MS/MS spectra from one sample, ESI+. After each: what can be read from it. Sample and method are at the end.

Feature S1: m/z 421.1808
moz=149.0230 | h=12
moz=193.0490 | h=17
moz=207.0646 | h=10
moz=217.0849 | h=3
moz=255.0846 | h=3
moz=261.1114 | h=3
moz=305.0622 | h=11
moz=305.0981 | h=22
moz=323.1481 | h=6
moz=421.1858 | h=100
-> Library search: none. Tentative formulas, best first: C20H30NaO8+ (score 0.09, explains 88%). Retention 12.0 min.

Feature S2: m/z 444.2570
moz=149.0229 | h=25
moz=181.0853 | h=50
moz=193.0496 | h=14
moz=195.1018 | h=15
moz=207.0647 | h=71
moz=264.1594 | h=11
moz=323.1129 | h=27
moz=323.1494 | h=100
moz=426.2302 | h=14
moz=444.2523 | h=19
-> C22H38NO8+; most likely C22H34O8 as [M+NH4]+. No structure assigned. Class: Benzene and substituted derivatives. This scan alone may not settle the call. Retention 11.7 min.
Peak formulas, by exact mass: 149.0229: C8H5O3+ | 181.0853: C10H13O3+ | 193.0496: C10H9O4+ | 195.1018: C11H15O3+ | 207.0647: C11H11O4+ | 264.1594: C15H22NO3+ | 444.2523: precursor

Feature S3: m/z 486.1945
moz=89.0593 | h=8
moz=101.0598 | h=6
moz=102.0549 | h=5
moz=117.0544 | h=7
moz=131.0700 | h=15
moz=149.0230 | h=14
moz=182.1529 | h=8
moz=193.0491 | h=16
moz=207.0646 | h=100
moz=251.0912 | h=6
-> C22H32NO11+; most likely C22H28O11 as [M+NH4]+. No structure assigned. Retention 11.0 min.
Peak formulas, by exact mass: 89.0593: C4H9O2+ | 101.0598: C5H9O2+ | 117.0544: C5H9O3+ | 131.0700: C6H11O3+ | 149.0230: C8H5O3+ | 182.1529: C11H20NO+ | 193.0491: C10H9O4+ | 207.0646: C11H11O4+ | 251.0912: C13H15O5+

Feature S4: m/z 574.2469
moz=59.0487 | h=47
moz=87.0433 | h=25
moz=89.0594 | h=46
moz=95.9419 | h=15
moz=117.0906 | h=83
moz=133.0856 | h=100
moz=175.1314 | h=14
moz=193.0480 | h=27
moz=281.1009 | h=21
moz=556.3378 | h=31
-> Tentative composition C26H40NO13+. Retention 11.9 min.
Peak formulas, by exact mass: 59.0487: C3H7O+ | 87.0433: C4H7O2+ | 89.0594: C4H9O2+ | 117.0906: C6H13O2+ | 133.0856: C6H13O3+ | 175.1314: C9H19O3+ | 193.0480: C10H9O4+ | 281.1009: C14H17O6+

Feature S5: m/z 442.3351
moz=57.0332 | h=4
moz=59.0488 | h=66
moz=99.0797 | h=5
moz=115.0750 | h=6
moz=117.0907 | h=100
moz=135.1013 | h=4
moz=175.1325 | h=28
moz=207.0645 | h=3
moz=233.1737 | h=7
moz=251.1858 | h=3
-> Likely PPG (7), CC(O)COC(C)COC(C)COC(C)COC(C)COC(C)COC(C)CO (C21H44O8, [M+NH4]+). Class: Organooxygen compounds. Retention 11.0 min.
Peak formulas, by exact mass: 59.0488: C3H7O+ | 99.0797: C6H11O+ | 115.0750: C6H11O2+ | 117.0907: C6H13O2+ | 135.1013: C6H15O3+ | 175.1325: C9H19O3+ | 233.1737: C12H25O4+
Possible structures for C21H44O8 [M+NH4]+ (probability): PPG (7), CC(O)COC(C)COC(C)COC(C)COC(C)COC(C)COC(C)CO (0.85) | CC(O)COCC(C)OCC(C)OCC(C)OCC(C)OCC(C)OCC(C)O (0.03) | other (0.12)

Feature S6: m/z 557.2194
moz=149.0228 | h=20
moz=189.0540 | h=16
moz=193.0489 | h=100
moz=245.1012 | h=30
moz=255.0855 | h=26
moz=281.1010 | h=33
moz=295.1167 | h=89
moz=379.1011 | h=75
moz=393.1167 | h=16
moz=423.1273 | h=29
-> C26H37O13+; most likely C26H36O13 as [M+H]+. No structure assigned. Another ion of the same compound would help confirm this. Retention 11.9 min.
Peak formulas, by exact mass: 149.0228: C8H5O3+ | 189.0540: C11H9O3+ | 193.0489: C10H9O4+ | 245.1012: C11H17O6+ | 255.0855: C12H15O6+ | 281.1010: C14H17O6+ | 295.1167: C15H19O6+ | 379.1011: C18H19O9+ | 393.1167: C19H21O9+ | 423.1273: C20H23O10+

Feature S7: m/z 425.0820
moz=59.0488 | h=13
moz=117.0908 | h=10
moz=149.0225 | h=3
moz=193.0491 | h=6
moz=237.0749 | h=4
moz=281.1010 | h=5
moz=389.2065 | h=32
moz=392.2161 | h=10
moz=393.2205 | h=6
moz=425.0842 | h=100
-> Tentative composition C20H18NaO9+. Another ion of the same compound would help confirm this. Retention 10.8 min.

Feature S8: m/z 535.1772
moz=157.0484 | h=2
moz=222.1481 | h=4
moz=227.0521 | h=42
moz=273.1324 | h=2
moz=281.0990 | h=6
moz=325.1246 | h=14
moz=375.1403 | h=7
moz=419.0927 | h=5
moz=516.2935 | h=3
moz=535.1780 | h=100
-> Tentative composition C24H32NaO12+. Retention 11.3 min.
Peak formulas, by exact mass: 157.0484: C7H9O4+ | 227.0521: C8H12NaO6+ | 273.1324: C13H21O6+ | 281.0990: C12H18NaO6+ | 325.1246: C14H22NaO7+ | 375.1403: C18H24NaO7+ | 419.0927: C18H20NaO10+ | 535.1780: precursor

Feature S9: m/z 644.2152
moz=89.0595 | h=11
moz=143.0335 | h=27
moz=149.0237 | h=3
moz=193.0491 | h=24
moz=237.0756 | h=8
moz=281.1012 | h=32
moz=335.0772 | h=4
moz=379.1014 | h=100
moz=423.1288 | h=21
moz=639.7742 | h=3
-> Tentatively O=C(O)C=CC(=O)OCCOCCOCCOC(=O)c1ccc(C(=O)OCCOCCOCCOC(=O)C=CC(=O)O)cc1 or a related isomer (C28H34O16, [M+NH4]+). Class: Carboxylic acids and derivatives. Retention 11.4 min.
Peak formulas, by exact mass: 89.0595: C4H9O2+ | 143.0335: C6H7O4+ | 193.0491: C10H9O4+ | 237.0756: C12H13O5+ | 281.1012: C14H17O6+ | 379.1014: C18H19O9+

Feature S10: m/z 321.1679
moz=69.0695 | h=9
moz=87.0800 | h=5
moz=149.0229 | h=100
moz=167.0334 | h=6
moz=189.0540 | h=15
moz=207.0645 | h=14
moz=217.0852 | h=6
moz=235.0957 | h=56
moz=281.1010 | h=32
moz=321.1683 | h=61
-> Tentative composition C18H25O5+. Retention 12.2 min.
Peak formulas, by exact mass: 69.0695: C5H9+ | 87.0800: C5H11O+ | 149.0229: C8H5O3+ | 167.0334: C8H7O4+ | 189.0540: C11H9O3+ | 207.0645: C11H11O4+ | 217.0852: C13H13O3+ | 235.0957: C13H15O4+ (C5H10O lost) | 321.1683: precursor
Possible structures (probability): bis(3-hydroxy-2,2-dimethylpropyl) benzene-1,2-dicarboxylate, CC(C)(CO)COC(=O)c1ccccc1C(=O)OCC(C)(C)CO as [M+H-H2O]+ (0.06) | O=C1OCCCCCOCCCCCOC(=O)c2ccccc21 as [M+H]+ (in silico) (0.04) | other (0.90)

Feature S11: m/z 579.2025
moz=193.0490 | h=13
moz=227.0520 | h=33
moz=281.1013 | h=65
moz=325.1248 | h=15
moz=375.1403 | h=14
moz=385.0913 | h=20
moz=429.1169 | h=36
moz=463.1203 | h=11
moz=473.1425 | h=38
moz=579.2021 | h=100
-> C26H36NaO13+; most likely C26H36O13 as [M+Na]+. No structure assigned. This scan alone may not settle the call. Retention 11.7 min.
Peak formulas, by exact mass: 193.0490: C10H9O4+ | 227.0520: C8H12NaO6+ | 281.1013: C14H17O6+ | 325.1248: C14H22NaO7+ | 375.1403: C18H24NaO7+ | 463.1203: C20H24NaO11+ | 473.1425: C24H25O10+ | 579.2021: precursor

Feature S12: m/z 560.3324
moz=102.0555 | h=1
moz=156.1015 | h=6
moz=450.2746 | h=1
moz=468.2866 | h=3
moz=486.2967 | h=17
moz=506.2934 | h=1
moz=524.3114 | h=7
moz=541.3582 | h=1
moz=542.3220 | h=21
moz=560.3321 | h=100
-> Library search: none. Tentative formulas, best first: C28H51NO8P+ (score 0.76, explains 85%); C33H47NNaO5+ (score 0.22, explains 85%). If right, neutral C28H50NO8P, [M+H]+. Assuming C28H51NO8P+: peaks explained: 542.3220 C28H49NO7P+, 524.3114 C28H47NO6P+, 486.2967 C25H45NO6P+, 468.2866 C25H43NO5P+, 450.2746 C25H41NO4P+, 156.1015 C8H14NO2+. Precursor loses H2O to 542.3220, 2 H2O to 524.3114. Retention 11.2 min.

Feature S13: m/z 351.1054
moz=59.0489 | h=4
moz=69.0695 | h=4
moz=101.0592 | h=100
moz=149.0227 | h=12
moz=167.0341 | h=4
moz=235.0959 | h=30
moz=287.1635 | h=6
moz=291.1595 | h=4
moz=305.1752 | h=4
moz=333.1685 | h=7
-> Tentative composition C17H19O8+. Retention 10.9 min.
Peak formulas, by exact mass: 69.0695: C5H9+ | 101.0592: C5H9O2+ | 149.0227: C8H5O3+ | 167.0341: C8H7O4+ | 235.0959: C13H15O4+

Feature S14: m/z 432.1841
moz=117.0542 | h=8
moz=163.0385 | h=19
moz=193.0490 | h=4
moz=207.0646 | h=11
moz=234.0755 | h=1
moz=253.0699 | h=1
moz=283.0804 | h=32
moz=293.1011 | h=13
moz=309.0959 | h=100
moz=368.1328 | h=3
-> C19H30NO10+; most likely C19H26O10 as [M+NH4]+. No structure assigned. Some main peaks are unassigned, so the spectrum may be mixed. Retention 12.4 min.

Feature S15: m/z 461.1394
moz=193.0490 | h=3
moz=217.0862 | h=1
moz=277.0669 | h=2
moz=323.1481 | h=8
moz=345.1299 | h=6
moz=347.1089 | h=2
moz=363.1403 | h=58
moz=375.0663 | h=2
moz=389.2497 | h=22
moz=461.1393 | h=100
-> C21H26NaO10+; most likely C21H26O10 as [M+Na]+. No structure assigned. Retention 11.5 min.
Peak formulas, by exact mass: 193.0490: C10H9O4+ | 323.1481: C17H23O6+ | 345.1299: C17H22NaO6+ | 363.1403: C17H24NaO7+ (C4H2O3 lost) | 461.1393: precursor

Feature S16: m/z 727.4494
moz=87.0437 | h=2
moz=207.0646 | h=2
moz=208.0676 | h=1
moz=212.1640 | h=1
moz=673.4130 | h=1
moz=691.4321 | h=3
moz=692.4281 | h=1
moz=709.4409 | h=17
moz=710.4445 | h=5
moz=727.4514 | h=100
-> C41H63N2O9+; most likely C41H62N2O9 as [M+H]+. No structure assigned. This scan alone may not settle the call. Retention 11.8 min.
Peak formulas, by exact mass: 87.0437: C4H7O2+ | 207.0646: C11H11O4+ | 212.1640: C12H22NO2+ | 709.4409: C41H61N2O8+ (H2O lost) | 727.4514: precursor

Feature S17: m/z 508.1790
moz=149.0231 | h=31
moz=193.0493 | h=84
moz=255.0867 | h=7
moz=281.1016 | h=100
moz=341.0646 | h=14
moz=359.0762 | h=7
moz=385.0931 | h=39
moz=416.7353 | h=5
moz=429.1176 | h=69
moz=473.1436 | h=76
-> Tentatively O=C(OCCO)c1ccc(C(=O)OCCOC(=O)c2ccc(C(=O)OCCOCCO)cc2)cc1 or a related isomer (C24H26O11, [M+NH4]+). Retention 11.2 min.
Peak formulas, by exact mass: 149.0231: C8H5O3+ | 193.0493: C10H9O4+ | 281.1016: C14H17O6+ | 429.1176: C22H21O9+ (C2H9NO2 lost) | 473.1436: C24H25O10+ (H2O + NH3 lost)
Possible structures for C24H26O11 [M+NH4]+ (probability): O=C(OCCO)c1ccc(C(=O)OCCOC(=O)c2ccc(C(=O)OCCOCCO)cc2)cc1 (0.14) | other (0.86)

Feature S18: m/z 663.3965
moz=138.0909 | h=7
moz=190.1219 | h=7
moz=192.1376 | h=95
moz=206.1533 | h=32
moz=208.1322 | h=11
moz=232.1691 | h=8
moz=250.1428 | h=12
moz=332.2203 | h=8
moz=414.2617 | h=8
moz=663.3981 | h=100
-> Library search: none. Tentative formulas, best first: C39H55N2O7+ (score 0.55, explains 96%). If right, neutral C39H54N2O7, [M+H]+. Assuming C39H55N2O7+: fragment formulas: 414.2617 C25H36NO4+, 332.2203 C20H30NO3+, 250.1428 C14H20NO3+, 232.1691 C15H22NO+, 208.1322 C12H18NO2+, 206.1533 C13H20NO+, 192.1376 C12H18NO+, 190.1219 C12H16NO+, 138.0909 C8H12NO+. Retention 12.2 min.

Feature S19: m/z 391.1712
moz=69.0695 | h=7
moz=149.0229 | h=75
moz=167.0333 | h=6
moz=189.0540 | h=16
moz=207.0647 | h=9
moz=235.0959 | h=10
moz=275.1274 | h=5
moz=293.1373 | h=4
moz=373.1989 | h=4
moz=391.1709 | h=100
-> Tentative composition C19H28NaO7+. Retention 12.1 min.
Peak formulas, by exact mass: 69.0695: C5H9+ | 149.0229: C8H5O3+ | 167.0333: C8H7O4+ | 189.0540: C11H9O3+ | 207.0647: C11H11O4+ | 235.0959: C13H15O4+ | 275.1274: C16H19O4+ | 293.1373: C16H21O5+ (C3H7NaO2 lost) | 391.1709: precursor

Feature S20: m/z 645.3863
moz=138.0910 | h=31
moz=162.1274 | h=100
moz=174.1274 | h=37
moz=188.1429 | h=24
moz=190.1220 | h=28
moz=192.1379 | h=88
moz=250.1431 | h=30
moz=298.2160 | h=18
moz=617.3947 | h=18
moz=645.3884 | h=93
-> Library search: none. Tentative formulas, best first: C39H53N2O6+ (score 0.79, explains 92%). If right, neutral C39H52N2O6, [M+H]+. Assuming C39H53N2O6+: fragment formulas: 298.2160 C20H28NO+, 250.1431 C14H20NO3+, 192.1379 C12H18NO+, 190.1220 C12H16NO+, 188.1429 C13H18N+, 174.1274 C12H16N+, 162.1274 C11H16N+, 138.0910 C8H12NO+. Retention 11.0 min.

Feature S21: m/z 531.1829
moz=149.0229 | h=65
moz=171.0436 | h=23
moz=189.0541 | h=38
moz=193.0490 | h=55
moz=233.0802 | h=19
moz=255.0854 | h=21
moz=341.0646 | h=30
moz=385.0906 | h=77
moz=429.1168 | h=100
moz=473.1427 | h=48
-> Tentative composition C27H31O11+. Retention 12.2 min.
Peak formulas, by exact mass: 149.0229: C8H5O3+ | 171.0436: C11H7O2+ | 189.0541: C11H9O3+ | 193.0490: C10H9O4+ | 233.0802: C13H13O4+ | 255.0854: C12H15O6+ | 341.0646: C18H13O7+ | 385.0906: C20H17O8+ | 429.1168: C22H21O9+ | 473.1427: C24H25O10+ (C3H6O lost)

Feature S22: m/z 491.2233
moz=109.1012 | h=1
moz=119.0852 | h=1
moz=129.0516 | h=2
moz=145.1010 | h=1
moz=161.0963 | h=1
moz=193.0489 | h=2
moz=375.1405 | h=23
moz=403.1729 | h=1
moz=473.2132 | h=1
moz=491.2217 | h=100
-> Tentative composition C24H36NaO9+. This scan alone may not settle the call. Retention 12.3 min.
Peak formulas, by exact mass: 119.0852: C9H11+ | 129.0516: C4H10NaO3+ | 145.1010: C11H13+ | 193.0489: C10H9O4+ | 375.1405: C18H24NaO7+ | 403.1729: C22H27O7+ (C2H9NaO2 lost) | 473.2132: C24H34NaO8+ (H2O lost) | 491.2217: precursor

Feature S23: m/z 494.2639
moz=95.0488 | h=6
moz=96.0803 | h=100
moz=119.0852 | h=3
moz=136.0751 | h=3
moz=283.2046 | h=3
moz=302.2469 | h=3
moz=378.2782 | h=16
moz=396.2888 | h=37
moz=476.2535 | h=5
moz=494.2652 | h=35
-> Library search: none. Tentative formulas, best first: C27H41ClNO5+ (score 0.09, explains 94%). Precursor loses H3PO4 to 396.2888. Fragments with one fitting formula: 96.0803 C6H10N+, 95.0488 C6H7O+. Retention 12.1 min.

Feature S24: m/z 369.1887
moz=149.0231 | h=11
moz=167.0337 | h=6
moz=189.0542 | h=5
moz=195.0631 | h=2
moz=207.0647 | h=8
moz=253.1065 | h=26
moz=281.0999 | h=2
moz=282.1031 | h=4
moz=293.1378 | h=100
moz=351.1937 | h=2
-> C19H29O7+; most likely C19H28O7 as [M+H]+. No structure assigned. Retention 12.1 min.
Peak formulas, by exact mass: 149.0231: C8H5O3+ | 167.0337: C8H7O4+ | 189.0542: C11H9O3+ | 207.0647: C11H11O4+ | 253.1065: C13H17O5+ | 293.1378: C16H21O5+ (C3H8O2 lost)

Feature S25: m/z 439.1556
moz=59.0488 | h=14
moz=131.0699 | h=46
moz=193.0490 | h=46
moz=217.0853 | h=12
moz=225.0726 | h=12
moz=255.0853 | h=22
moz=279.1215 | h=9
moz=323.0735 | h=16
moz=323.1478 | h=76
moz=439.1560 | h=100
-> C19H28NaO10+; most likely C19H28O10 as [M+Na]+. No structure assigned. Class: Carboxylic acids and derivatives. This scan alone may not settle the call. Retention 11.4 min.
Peak formulas, by exact mass: 59.0488: C3H7O+ | 131.0699: C6H11O3+ | 193.0490: C10H9O4+ | 217.0853: C13H13O3+ | 225.0726: C9H14NaO5+ | 255.0853: C12H15O6+ | 279.1215: C15H19O5+ | 323.1478: C17H23O6+ | 439.1560: precursor

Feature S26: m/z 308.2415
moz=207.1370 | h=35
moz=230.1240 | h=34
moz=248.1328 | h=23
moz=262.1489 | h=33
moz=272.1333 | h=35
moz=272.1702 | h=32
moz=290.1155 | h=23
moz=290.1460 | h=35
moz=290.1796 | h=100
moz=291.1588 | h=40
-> The ion is C15H34NO5+. Another ion of the same compound would help confirm this. Retention 11.1 min.

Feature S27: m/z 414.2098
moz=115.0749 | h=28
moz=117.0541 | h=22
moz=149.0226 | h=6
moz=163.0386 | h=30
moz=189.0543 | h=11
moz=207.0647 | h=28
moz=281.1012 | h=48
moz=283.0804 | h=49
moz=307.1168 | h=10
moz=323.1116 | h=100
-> Tentative composition C20H32NO8+. Another ion of the same compound would help confirm this. Retention 12.2 min.
Peak formulas, by exact mass: 115.0749: C6H11O2+ | 117.0541: C5H9O3+ | 149.0226: C8H5O3+ | 163.0386: C9H7O3+ | 189.0543: C11H9O3+ | 207.0647: C11H11O4+ | 281.1012: C14H17O6+ | 283.0804: C13H15O7+

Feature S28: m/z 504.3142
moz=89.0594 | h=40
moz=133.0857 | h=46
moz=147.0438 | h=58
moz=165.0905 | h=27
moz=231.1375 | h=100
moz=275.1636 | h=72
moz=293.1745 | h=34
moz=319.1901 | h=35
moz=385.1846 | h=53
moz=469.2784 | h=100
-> C25H46NO9+; most likely C25H42O9 as [M+NH4]+. No structure assigned. Retention 12.3 min.
Peak formulas, by exact mass: 89.0594: C4H9O2+ | 133.0857: C6H13O3+ | 147.0438: C9H7O2+ | 165.0905: C10H13O2+ | 231.1375: C15H19O2+ | 275.1636: C17H23O3+ | 469.2784: C25H41O8+ (H2O + NH3 lost)

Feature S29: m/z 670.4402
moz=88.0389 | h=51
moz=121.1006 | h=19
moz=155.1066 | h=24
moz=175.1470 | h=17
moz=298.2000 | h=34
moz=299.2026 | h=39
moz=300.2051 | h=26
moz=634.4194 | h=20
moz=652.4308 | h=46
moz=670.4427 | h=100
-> Tentative composition C36H62NO10+. What was isolated is the M+2 isotope of that ion. Retention 12.1 min.

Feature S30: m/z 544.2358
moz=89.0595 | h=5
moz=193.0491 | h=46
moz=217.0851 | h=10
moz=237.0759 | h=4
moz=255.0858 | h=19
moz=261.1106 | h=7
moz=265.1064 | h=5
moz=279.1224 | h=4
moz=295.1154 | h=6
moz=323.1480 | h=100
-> C25H38NO12+; most likely C25H34O12 as [M+NH4]+. No structure assigned. Retention 12.0 min.
Peak formulas, by exact mass: 89.0595: C4H9O2+ | 193.0491: C10H9O4+ | 217.0851: C13H13O3+ | 255.0858: C12H15O6+ | 261.1106: C15H17O4+ | 265.1064: C14H17O5+ | 279.1224: C15H19O5+ | 323.1480: C17H23O6+

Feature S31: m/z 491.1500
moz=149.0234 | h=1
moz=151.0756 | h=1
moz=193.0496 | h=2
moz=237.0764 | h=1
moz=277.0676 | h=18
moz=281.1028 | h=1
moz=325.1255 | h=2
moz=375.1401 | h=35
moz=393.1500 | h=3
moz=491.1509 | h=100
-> C22H28NaO11+; most likely C22H28O11 as [M+Na]+. No structure assigned. Retention 11.8 min.
Peak formulas, by exact mass: 149.0234: C8H5O3+ | 193.0496: C10H9O4+ | 277.0676: C12H14NaO6+ | 325.1255: C14H22NaO7+ | 375.1401: C18H24NaO7+ | 393.1500: C18H26NaO8+ (C4H2O3 lost) | 491.1509: precursor

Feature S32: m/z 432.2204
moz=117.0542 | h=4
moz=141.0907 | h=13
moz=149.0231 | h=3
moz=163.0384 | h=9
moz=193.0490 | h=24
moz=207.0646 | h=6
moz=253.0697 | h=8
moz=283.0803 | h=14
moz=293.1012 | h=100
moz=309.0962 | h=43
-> Tentative composition C20H34NO9+. Some main peaks are unassigned, so the spectrum may be mixed. Retention 12.4 min.

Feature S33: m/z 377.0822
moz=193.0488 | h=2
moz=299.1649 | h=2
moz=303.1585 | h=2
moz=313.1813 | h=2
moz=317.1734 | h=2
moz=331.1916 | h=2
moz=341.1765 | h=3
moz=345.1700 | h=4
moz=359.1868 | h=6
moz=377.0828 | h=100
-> The ion is C16H18NaO9+. Another ion of the same compound would help confirm this. Retention 12.1 min.

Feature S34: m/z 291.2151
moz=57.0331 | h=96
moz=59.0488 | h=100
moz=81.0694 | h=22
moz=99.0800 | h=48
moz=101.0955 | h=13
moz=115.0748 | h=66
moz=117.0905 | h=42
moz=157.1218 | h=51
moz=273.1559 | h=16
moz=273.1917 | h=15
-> Tentatively C=CCOCC(C)OCC(C)OCC(C)OCC(C)O or a related isomer (C15H30O5, [M+H]+). Retention 11.1 min.
Peak formulas, by exact mass: 57.0331: C3H5O+ | 59.0488: C3H7O+ | 81.0694: C6H9+ | 99.0800: C6H11O+ | 101.0955: C6H13O+ | 115.0748: C6H11O2+ | 117.0905: C6H13O2+ | 157.1218: C9H17O2+
Possible structures for C15H30O5 [M+H]+ (probability): C=CCOCC(C)OCC(C)OCC(C)OCC(C)O (0.40) | 2-[2-[2-(2-prop-2-enoxypropoxy)propoxy]propoxy]propan-1-ol, C=CCOC(C)COC(C)COC(C)COC(C)CO (0.18) | other (0.42)

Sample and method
Source given for the study: environmental samples
Instrument: LTQ Orbitrap Elite
Study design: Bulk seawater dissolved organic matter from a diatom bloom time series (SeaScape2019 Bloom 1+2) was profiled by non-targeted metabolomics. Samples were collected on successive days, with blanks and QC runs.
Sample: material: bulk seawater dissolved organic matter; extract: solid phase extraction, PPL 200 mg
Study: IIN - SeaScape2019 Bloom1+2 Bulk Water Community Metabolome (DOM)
